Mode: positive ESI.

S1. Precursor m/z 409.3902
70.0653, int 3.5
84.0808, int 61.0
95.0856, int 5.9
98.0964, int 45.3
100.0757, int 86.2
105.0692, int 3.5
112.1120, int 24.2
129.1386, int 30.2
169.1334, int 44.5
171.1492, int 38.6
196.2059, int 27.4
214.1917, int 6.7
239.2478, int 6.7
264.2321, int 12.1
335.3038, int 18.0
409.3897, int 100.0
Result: Likely formula C24H48N4O ([M+H]+, ion C24H49N4O+). (p = 0.89). RT 285 s.
Peaks: m/z 409.3897 C24H49N4O+ (precursor) | m/z 264.2321 C17H30NO+ | m/z 239.2478 C15H31N2+ | m/z 214.1917 C11H24N3O+ | m/z 196.2059 C13H26N+ | m/z 171.1492 C9H19N2O+ | m/z 169.1334 C9H17N2O+ | m/z 129.1386 C7H17N2+ | m/z 112.1120 C7H14N+ | m/z 105.0692 C8H9+ | m/z 100.0757 C5H10NO+ | m/z 98.0964 C6H12N+ | m/z 95.0856 C7H11+ | m/z 84.0808 C5H10N+ | m/z 70.0653 C4H8N+
Chance of each structure for C24H48N4O [M+H]+: CCC=CCCCCCCCC1CC(=O)NCCCNCCCCNCCCN1 (in silico), p=0.12 | something else, p=0.88

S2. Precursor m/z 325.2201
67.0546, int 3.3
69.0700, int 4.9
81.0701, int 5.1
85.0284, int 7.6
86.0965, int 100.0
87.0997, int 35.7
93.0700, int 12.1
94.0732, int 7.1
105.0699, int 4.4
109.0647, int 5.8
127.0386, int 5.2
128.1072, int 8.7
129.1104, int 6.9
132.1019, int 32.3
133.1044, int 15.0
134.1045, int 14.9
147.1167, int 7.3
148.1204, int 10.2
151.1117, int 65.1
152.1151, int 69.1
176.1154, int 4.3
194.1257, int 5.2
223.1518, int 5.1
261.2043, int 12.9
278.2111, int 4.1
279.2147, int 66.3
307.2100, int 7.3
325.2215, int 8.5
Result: Ion formula probably C18H30NO4+. The selected precursor is its M+1 isotope peak. RT 285 s.

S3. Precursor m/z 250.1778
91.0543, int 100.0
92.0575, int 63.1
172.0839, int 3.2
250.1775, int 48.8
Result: Likely formula C13H25NO2 ([M+Na]+, ion C13H25NNaO2+). Another ion of the same compound would help confirm this. (p = 0.80). RT 286 s.
Peaks: m/z 250.1775 C13H25NNaO2+ (precursor) | m/z 91.0543 C7H7+

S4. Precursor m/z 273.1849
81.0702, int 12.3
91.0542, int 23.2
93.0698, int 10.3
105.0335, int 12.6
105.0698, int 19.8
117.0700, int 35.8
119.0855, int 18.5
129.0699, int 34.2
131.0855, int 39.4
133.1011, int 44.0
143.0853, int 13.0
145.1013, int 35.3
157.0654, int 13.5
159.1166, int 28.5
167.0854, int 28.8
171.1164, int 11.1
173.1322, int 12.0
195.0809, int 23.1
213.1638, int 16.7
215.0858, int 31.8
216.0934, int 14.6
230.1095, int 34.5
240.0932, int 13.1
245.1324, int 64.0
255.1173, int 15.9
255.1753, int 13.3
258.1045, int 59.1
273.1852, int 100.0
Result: Composition C18H25O2+; not identified further. (p = 0.95). RT 287 s.
Peaks: m/z 273.1852 C18H25O2+ (precursor) | m/z 213.1638 C16H21+ loss of C2H4O2 | m/z 173.1322 C13H17+ | m/z 171.1164 C13H15+ | m/z 159.1166 C12H15+ | m/z 157.0654 C11H9O+ | m/z 145.1013 C11H13+ | m/z 143.0853 C11H11+ | m/z 133.1011 C10H13+ | m/z 131.0855 C10H11+ | m/z 129.0699 C10H9+ | m/z 119.0855 C9H11+ | m/z 117.0700 C9H9+ | m/z 105.0698 C8H9+ | m/z 105.0335 C7H5O+ | m/z 93.0698 C7H9+ | m/z 91.0542 C7H7+ | m/z 81.0702 C6H9+

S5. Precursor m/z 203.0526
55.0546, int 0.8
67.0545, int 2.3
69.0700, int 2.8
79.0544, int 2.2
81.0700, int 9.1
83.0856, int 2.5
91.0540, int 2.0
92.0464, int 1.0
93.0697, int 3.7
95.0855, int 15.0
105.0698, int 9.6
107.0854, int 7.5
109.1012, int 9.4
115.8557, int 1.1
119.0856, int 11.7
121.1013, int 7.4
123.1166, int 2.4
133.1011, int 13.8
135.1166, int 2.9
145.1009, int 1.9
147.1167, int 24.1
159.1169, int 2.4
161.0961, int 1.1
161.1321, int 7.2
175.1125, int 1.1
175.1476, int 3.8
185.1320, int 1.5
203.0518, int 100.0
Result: Ion formula probably C6H12NaO6+. The call may need more than this one scan. RT 287 s.

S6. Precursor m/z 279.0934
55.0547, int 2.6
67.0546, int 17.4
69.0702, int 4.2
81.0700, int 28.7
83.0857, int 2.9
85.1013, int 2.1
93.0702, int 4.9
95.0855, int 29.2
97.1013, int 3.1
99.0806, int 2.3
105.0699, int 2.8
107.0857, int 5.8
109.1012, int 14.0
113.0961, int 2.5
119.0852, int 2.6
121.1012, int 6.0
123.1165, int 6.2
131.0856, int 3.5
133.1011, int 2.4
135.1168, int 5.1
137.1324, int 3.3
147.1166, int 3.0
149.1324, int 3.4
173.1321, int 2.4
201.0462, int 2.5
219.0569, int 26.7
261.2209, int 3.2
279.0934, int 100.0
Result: Composition C18H16OP+; not identified further. RT 290 s.

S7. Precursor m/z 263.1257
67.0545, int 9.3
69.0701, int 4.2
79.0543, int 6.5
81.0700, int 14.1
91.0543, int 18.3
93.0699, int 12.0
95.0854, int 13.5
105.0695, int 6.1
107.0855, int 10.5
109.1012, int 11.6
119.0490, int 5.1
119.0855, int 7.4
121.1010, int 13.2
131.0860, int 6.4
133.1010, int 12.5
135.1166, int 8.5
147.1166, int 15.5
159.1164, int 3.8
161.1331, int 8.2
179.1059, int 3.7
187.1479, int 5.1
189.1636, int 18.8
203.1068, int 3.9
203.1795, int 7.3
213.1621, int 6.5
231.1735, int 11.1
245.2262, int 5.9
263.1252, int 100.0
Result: Likely formula C13H20O4 ([M+Na]+, ion C13H20NaO4+). A better scan would help confirm this. (p = 0.84). RT 293 s.
Peaks: m/z 263.1252 C13H20NaO4+ (precursor) | m/z 203.1068 C13H15O2+ loss of H5NaO2 | m/z 179.1059 C11H15O2+ loss of C2H5NaO2 | m/z 161.1331 C12H17+ | m/z 159.1164 C12H15+ | m/z 147.1166 C11H15+ | m/z 135.1166 C10H15+ | m/z 133.1010 C10H13+ | m/z 131.0860 C10H11+ | m/z 121.1010 C9H13+ | m/z 119.0855 C9H11+ | m/z 119.0490 C8H7O+ | m/z 109.1012 C8H13+ | m/z 107.0855 C8H11+ | m/z 105.0695 C8H9+ | m/z 95.0854 C7H11+ | m/z 93.0699 C7H9+ | m/z 91.0543 C7H7+ | m/z 81.0700 C6H9+ | m/z 79.0543 C6H7+ | m/z 69.0701 C5H9+ | m/z 67.0545 C5H7+

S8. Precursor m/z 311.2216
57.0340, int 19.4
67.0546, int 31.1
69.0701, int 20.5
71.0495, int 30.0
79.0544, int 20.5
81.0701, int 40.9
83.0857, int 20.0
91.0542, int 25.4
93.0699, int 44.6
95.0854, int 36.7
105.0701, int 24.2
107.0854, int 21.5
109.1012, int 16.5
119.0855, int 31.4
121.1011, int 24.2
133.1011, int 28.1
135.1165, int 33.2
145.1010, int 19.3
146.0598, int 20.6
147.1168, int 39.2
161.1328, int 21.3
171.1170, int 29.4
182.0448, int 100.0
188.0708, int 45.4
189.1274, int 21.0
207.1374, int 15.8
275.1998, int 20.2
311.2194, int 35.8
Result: Composition C18H31O4+; not identified further. (p = 0.99). RT 295 s.
Peaks: m/z 311.2194 C18H31O4+ (precursor) | m/z 275.1998 C18H27O2+ loss of 2 H2O | m/z 207.1374 C13H19O2+ | m/z 171.1170 C13H15+ | m/z 161.1328 C12H17+ | m/z 147.1168 C11H15+ | m/z 145.1010 C11H13+ | m/z 135.1165 C10H15+ | m/z 133.1011 C10H13+ | m/z 121.1011 C9H13+ | m/z 119.0855 C9H11+ | m/z 109.1012 C8H13+ | m/z 107.0854 C8H11+ | m/z 105.0701 C8H9+ | m/z 95.0854 C7H11+ | m/z 93.0699 C7H9+ | m/z 91.0542 C7H7+ | m/z 83.0857 C6H11+ | m/z 81.0701 C6H9+ | m/z 79.0544 C6H7+ | m/z 71.0495 C4H7O+ | m/z 69.0701 C5H9+ | m/z 67.0546 C5H7+ | m/z 57.0340 C3H5O+

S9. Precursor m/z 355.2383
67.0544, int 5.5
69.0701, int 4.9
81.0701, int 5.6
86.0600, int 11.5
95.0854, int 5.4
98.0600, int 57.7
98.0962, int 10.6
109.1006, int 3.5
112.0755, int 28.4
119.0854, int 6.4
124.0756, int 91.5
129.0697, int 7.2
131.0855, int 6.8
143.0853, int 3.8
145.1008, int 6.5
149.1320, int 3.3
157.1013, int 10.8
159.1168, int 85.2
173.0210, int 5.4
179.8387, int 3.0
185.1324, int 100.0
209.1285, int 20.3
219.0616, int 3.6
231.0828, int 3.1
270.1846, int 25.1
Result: Ranked ion formulas (unconfirmed): C22H31N2O2+ (97% of fragment height). Top candidate: [M+H]+ of C22H30N2O2. Under C22H31N2O2+: fragment formulas: 270.1846 C18H24NO+, 209.1285 C11H17N2O2+, 185.1324 C14H17+, 159.1168 C12H15+, 157.1013 C12H13+, 145.1008 C11H13+, 131.0855 C10H11+, 129.0697 C10H9+, 124.0756 C7H10NO+, 119.0854 C9H11+, 112.0755 C6H10NO+, 98.0962 C6H12N+, 98.0600 C5H8NO+, 95.0854 C7H11+, 86.0600 C4H8NO+, 81.0701 C6H9+, 69.0701 C5H9+, 67.0544 C5H7+. RT 297 s.

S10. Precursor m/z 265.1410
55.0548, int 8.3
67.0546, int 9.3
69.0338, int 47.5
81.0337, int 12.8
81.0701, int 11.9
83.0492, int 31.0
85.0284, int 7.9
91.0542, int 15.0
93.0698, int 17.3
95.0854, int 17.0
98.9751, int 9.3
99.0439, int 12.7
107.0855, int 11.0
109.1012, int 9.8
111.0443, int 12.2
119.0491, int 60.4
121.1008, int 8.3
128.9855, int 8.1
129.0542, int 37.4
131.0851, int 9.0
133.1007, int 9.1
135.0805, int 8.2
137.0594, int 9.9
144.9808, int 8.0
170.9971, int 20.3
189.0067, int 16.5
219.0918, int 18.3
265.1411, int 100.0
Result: Likely formula C13H22O4 ([M+Na]+, ion C13H22NaO4+). A better scan would help confirm this. (p = 0.72). RT 303 s.
Peaks: m/z 265.1411 C13H22NaO4+ (precursor) | m/z 137.0594 C8H9O2+ | m/z 135.0805 C9H11O+ | m/z 133.1007 C10H13+ | m/z 131.0851 C10H11+ | m/z 129.0542 C6H9O3+ | m/z 121.1008 C9H13+ | m/z 119.0491 C8H7O+ | m/z 111.0443 C6H7O2+ | m/z 109.1012 C8H13+ | m/z 107.0855 C8H11+ | m/z 99.0439 C5H7O2+ | m/z 95.0854 C7H11+ | m/z 93.0698 C7H9+ | m/z 91.0542 C7H7+ | m/z 85.0284 C4H5O2+ | m/z 83.0492 C5H7O+ | m/z 81.0701 C6H9+ | m/z 81.0337 C5H5O+ | m/z 69.0338 C4H5O+ | m/z 67.0546 C5H7+ | m/z 55.0548 C4H7+

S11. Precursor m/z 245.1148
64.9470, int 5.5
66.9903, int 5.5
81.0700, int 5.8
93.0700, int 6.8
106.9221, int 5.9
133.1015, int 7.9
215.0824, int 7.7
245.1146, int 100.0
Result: Composition C13H18NaO3+; not identified further. Another ion of the same compound would help confirm this. RT 305 s.

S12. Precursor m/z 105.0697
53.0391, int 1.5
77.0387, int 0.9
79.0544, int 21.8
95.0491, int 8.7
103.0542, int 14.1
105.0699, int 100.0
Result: Composition C8H9+; not identified further. Possibly formed in the source. RT 306 s.

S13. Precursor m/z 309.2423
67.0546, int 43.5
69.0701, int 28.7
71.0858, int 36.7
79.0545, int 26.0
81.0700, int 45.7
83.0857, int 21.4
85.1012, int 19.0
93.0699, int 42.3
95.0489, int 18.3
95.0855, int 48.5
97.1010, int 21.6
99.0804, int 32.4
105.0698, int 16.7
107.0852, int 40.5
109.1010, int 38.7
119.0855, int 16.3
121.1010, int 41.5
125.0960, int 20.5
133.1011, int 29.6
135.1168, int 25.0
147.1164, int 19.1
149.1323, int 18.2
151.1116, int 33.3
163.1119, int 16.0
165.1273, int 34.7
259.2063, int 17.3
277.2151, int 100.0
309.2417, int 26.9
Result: Composition C19H33O3+; not identified further. Likely class: Fatty Acyls. (p = 1.00). RT 309 s.
Peaks: m/z 309.2417 C19H33O3+ (precursor) | m/z 259.2063 C18H27O+ loss of CH6O2 | m/z 165.1273 C11H17O+ | m/z 163.1119 C11H15O+ | m/z 151.1116 C10H15O+ | m/z 149.1323 C11H17+ | m/z 147.1164 C11H15+ | m/z 135.1168 C10H15+ | m/z 133.1011 C10H13+ | m/z 125.0960 C8H13O+ | m/z 121.1010 C9H13+ | m/z 119.0855 C9H11+ | m/z 109.1010 C8H13+ | m/z 107.0852 C8H11+ | m/z 105.0698 C8H9+ | m/z 99.0804 C6H11O+ | m/z 97.1010 C7H13+ | m/z 95.0855 C7H11+ | m/z 95.0489 C6H7O+ | m/z 93.0699 C7H9+ | m/z 85.1012 C6H13+ | m/z 83.0857 C6H11+ | m/z 81.0700 C6H9+ | m/z 79.0545 C6H7+ | m/z 71.0858 C5H11+ | m/z 69.0701 C5H9+ | m/z 67.0546 C5H7+

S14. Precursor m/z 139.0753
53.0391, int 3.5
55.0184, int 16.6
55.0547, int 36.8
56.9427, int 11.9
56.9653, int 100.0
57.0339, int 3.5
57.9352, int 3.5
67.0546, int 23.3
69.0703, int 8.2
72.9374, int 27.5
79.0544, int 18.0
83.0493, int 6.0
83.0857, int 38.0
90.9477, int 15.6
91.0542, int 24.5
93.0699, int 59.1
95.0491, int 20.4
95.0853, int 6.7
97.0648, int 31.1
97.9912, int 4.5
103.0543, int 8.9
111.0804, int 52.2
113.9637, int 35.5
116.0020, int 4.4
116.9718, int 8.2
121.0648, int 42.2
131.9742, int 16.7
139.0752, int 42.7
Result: Composition C8H11O2+; not identified further. (p = 1.00). RT 310 s.
Peaks: m/z 139.0752 C8H11O2+ (precursor) | m/z 121.0648 C8H9O+ loss of H2O | m/z 111.0804 C7H11O+ loss of CO | m/z 103.0543 C8H7+ loss of 2 H2O | m/z 97.0648 C6H9O+ loss of C2H2O | m/z 95.0853 C7H11+ loss of CO2 | m/z 95.0491 C6H7O+ loss of C2H4O | m/z 93.0699 C7H9+ loss of CH2O2 | m/z 91.0542 C7H7+ loss of CH4O2 | m/z 83.0857 C6H11+ loss of C2O2 | m/z 83.0493 C5H7O+ loss of C3H4O | m/z 79.0544 C6H7+ loss of C2H4O2 | m/z 69.0703 C5H9+ loss of C3H2O2 | m/z 67.0546 C5H7+ loss of C3H4O2 | m/z 55.0547 C4H7+ loss of C4H4O2 | m/z 55.0184 C3H3O+ loss of C5H8O

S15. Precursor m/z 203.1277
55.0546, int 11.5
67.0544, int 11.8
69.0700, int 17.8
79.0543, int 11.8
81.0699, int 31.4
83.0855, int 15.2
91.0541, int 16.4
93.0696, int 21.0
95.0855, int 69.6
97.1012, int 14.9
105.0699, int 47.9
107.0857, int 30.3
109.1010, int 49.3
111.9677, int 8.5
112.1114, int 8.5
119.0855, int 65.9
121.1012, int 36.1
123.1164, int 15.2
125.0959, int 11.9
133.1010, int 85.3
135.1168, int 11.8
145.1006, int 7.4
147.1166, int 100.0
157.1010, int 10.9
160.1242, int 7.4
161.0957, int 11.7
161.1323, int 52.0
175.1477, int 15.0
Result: Likely formula C10H18O4 ([M+H]+, ion C10H19O4+). (p = 0.93). RT 313 s.
Peaks: m/z 125.0959 C8H13O+ loss of C2H6O3 | m/z 123.1164 C9H15+ loss of CH4O4 | m/z 121.1012 C9H13+ loss of CH6O4 | m/z 119.0855 C9H11+ loss of CH8O4 | m/z 109.1010 C8H13+ loss of C2H6O4 | m/z 107.0857 C8H11+ loss of C2H8O4 | m/z 105.0699 C8H9+ loss of C2H10O4 | m/z 97.1012 C7H13+ | m/z 95.0855 C7H11+ | m/z 93.0696 C7H9+ | m/z 91.0541 C7H7+ | m/z 83.0855 C6H11+ | m/z 81.0699 C6H9+ | m/z 79.0543 C6H7+ | m/z 69.0700 C5H9+ | m/z 67.0544 C5H7+ | m/z 55.0546 C4H7+
Chance of each structure for C10H18O4 [M+H]+: COC(=O)CCCCCCCC(=O)O, p=0.15 | Sebacic acid, O=C(O)CCCCCCCCC(=O)O, p=0.15 | something else, p=0.70

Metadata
Source given for the study: environmental samples
MS platform: Q Exactive
Sample: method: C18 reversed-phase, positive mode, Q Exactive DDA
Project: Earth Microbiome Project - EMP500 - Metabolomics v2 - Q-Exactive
